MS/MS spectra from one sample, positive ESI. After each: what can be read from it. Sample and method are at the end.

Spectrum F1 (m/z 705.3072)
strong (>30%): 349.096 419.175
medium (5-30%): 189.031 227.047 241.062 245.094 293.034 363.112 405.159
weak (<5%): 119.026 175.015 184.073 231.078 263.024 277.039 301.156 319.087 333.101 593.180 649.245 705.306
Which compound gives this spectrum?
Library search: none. Ranked ion formulas (unconfirmed): C29H54O17P+ 0.44; C34H50NaO14+ 0.35. tR 6.9 min.

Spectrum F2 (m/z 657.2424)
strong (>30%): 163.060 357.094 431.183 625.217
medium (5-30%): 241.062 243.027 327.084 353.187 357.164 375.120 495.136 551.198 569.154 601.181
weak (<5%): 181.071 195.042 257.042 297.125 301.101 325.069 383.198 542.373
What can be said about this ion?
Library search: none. Formula: undetermined. Mass differences fit CH4O to 625.217. Fragments with one fitting formula: 163.060 C6H11O5+. tR 7.1 min.

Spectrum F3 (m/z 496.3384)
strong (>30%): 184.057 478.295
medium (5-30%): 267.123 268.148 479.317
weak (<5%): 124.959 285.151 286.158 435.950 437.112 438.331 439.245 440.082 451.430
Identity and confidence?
Tentative composition C24H51NO7P+. This scan alone may not settle the call. tR 7.3 min.

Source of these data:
Species: Homo sapiens
MS platform: LTQ Velos ETD
Study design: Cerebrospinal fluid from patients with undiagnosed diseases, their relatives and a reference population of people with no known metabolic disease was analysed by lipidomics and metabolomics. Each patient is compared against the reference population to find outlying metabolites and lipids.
Sample: method: LC-MS/MS lipidomics, positive mode; material: cerebrospinal fluid; clinical group: reference population, no known metabolic disease
Title: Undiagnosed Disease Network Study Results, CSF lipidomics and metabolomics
